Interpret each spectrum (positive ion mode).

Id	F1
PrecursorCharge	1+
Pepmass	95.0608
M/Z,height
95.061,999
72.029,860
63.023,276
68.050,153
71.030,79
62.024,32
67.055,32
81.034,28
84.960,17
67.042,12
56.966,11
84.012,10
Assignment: Composition C5H7N2+; not identified further. This scan alone may not settle the call. RT = 2.8 min

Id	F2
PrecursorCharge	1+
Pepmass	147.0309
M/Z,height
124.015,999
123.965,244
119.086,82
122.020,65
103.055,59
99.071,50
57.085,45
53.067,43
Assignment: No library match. Formula: undetermined. RT = 0.1 min

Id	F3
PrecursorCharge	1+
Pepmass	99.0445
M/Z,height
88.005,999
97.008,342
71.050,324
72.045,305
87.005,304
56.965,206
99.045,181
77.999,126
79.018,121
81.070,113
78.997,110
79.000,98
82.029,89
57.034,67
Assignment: Tentative composition C5H7O2+. The call may need more than this one scan. Some main peaks are unassigned, so the spectrum may be mixed. RT = 0.9 min

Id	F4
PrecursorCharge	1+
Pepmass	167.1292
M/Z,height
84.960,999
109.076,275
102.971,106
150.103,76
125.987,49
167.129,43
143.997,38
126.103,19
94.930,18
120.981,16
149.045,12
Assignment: Tentative composition C8H15N4+. The call may need more than this one scan. Some main peaks are unassigned, so the spectrum may be mixed. RT = 2.9 min

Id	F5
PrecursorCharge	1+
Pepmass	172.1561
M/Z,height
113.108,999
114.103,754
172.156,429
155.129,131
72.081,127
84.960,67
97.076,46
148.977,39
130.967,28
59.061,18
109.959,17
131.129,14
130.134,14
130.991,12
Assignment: Assigned ions: 155.129 C7H15N4+, 114.103 C5H12N3+, 113.108 C6H13N2+, 72.081 C4H10N+. Ion C7H18N5+, likely [M+H]+ of C7H17N5; structure open. RT = 3.0 min

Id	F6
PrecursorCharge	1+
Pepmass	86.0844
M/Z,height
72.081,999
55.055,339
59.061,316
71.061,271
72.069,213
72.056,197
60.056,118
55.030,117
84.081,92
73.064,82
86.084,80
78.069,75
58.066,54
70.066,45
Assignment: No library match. Formula: undetermined. Low-mass fragments fit 72.081 C4H10N+, 71.061 C3H7N2+, 59.061 C2H7N2+, 58.066 C3H8N+, 55.055 C4H7+. RT = 2.9 min

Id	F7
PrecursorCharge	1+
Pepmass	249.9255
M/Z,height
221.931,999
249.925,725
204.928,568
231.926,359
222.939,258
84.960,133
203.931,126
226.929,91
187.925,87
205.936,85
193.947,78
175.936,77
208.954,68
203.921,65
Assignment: Likely inorganic or metal-containing ion. RT = 2.8 min

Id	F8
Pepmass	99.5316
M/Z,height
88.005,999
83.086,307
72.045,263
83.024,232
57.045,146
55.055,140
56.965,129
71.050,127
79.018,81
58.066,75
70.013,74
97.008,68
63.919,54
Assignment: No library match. Formula: undetermined. RT = 2.0 min

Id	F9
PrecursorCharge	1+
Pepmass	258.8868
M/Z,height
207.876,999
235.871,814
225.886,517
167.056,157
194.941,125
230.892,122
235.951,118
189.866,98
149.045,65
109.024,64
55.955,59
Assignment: Probably not a sample metabolite as such: iron adduct ion, Fe2C4H5NO5+. RT = 0.3 min

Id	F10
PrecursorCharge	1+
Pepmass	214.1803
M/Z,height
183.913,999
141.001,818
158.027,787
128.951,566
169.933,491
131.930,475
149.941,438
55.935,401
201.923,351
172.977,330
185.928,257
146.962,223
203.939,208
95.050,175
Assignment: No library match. Formula: undetermined. RT = 0.1 min

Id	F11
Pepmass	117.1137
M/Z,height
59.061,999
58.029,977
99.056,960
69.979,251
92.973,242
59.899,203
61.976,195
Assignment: Possibly a dimer of the ion at 59.061. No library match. Formula: undetermined. Low-mass fragments fit 59.061 C2H7N2+. RT = 3.1 min

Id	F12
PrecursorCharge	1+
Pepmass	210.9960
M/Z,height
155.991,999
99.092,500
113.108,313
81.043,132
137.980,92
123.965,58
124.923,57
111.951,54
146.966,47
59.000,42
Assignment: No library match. Formula: undetermined. RT = 3.1 min

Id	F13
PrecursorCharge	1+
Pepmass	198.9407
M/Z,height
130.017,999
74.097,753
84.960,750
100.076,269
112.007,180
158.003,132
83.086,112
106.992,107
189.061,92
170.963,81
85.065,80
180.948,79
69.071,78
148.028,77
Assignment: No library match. Formula: undetermined. RT = 2.8 min

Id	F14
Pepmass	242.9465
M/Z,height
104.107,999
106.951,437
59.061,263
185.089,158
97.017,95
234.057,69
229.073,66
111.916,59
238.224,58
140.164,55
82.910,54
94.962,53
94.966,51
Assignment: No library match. Formula: undetermined. RT = 3.1 min

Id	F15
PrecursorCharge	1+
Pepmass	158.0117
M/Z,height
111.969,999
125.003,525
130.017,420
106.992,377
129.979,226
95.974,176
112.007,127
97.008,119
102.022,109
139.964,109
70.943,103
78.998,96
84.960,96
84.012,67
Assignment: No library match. Formula: undetermined. Mass differences fit CO to 130.017, CH2O2 to 112.007. RT = 2.8 min

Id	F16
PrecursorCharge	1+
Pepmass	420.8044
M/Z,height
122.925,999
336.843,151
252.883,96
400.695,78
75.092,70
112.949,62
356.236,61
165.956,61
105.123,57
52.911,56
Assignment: Likely inorganic or metal-containing ion. RT = 3.0 min

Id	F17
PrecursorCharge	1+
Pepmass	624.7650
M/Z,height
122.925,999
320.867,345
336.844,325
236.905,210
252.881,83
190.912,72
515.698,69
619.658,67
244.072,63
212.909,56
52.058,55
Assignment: Likely inorganic or metal-containing ion. RT = 2.9 min

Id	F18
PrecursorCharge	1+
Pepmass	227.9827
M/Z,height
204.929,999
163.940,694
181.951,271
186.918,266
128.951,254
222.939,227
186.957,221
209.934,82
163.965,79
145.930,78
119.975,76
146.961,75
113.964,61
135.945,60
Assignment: Likely inorganic or metal-containing ion. RT = 2.7 min

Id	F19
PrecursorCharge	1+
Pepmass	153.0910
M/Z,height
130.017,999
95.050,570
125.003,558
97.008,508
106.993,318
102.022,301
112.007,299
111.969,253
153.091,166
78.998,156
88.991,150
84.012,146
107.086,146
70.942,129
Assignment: Peaks explained: 107.086 C8H11+, 95.050 C6H7O+. Tentative composition C9H13O2+. Some main peaks are unassigned, so the spectrum may be mixed. RT = 1.6 min

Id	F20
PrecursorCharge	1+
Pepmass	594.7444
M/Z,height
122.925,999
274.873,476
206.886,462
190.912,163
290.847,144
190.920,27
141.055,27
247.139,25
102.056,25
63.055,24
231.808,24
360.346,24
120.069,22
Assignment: Likely inorganic or metal-containing ion. RT = 3.0 min

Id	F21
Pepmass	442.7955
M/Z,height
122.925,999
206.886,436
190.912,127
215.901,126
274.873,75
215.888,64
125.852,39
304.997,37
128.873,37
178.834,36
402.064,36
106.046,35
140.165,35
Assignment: Likely inorganic or metal-containing ion. RT = 3.1 min

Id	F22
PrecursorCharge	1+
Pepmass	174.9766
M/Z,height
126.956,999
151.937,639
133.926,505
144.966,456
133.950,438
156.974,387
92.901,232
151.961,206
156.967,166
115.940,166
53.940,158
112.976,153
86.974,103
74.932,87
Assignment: Likely inorganic or metal-containing ion. RT = 2.4 min

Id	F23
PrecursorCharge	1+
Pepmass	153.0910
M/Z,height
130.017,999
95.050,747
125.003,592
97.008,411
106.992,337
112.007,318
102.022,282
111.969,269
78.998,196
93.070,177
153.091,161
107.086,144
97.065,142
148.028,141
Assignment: Peaks explained: 95.050 C6H7O+, 93.070 C7H9+. Tentative composition C9H13O2+. Some main peaks are unassigned, so the spectrum may be mixed. RT = 1.1 min

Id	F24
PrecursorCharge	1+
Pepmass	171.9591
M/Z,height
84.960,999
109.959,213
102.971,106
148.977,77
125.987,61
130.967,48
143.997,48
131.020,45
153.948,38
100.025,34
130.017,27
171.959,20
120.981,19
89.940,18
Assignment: Likely inorganic or metal-containing ion. RT = 2.8 min

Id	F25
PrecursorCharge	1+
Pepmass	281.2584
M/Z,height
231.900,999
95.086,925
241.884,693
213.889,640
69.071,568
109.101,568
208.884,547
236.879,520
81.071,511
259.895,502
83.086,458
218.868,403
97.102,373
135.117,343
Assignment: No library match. Formula: undetermined. Low-mass fragments fit 135.117 C10H15+, 109.101 C8H13+, 97.102 C7H13+, 95.086 C7H11+, 83.086 C6H11+, 81.071 C6H9+, 69.071 C5H9+. RT = 0.6 min

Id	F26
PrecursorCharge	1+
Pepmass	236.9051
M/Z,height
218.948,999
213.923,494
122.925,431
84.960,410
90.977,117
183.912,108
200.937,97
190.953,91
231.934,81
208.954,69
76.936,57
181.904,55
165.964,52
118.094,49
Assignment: Likely inorganic or metal-containing ion. RT = 2.9 min

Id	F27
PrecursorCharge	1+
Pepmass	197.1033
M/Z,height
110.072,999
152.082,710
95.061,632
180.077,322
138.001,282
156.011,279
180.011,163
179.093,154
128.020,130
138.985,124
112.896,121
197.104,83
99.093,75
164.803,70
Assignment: Ion C8H13N4O2+, likely [M+H]+ of C8H12N4O2; structure open. This scan alone may not settle the call. RT = 3.0 min.
Structure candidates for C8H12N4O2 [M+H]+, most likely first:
- 2-acetamido-3-(1H-imidazol-5-yl)propanamide, CC(=O)NC(Cc1cnc[nH]1)C(N)=O 30%
- N-acetyl-2-amino-3-(1H-imidazol-5-yl)propanamide, CC(=O)NC(=O)C(N)Cc1cnc[nH]1 29%
- none of these 41%

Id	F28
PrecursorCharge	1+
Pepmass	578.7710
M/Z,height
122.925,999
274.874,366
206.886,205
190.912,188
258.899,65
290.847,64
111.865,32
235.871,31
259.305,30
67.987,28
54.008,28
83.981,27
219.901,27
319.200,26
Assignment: Likely inorganic or metal-containing ion. RT = 3.0 min

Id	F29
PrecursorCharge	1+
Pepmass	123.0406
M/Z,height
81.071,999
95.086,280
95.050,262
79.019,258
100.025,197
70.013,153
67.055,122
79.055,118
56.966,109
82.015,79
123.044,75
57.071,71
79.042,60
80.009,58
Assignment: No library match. Formula: undetermined. Low-mass fragments fit 67.055 C5H7+. RT = 0.2 min

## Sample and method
Source: Gossypium
Mass spectrometer: Q Exactive
Preparation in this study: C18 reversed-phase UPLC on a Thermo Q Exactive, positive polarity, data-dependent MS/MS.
Material: cotton leaves
Method: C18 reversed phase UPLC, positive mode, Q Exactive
Data set: Massive Cotton pos gutcontent faeces
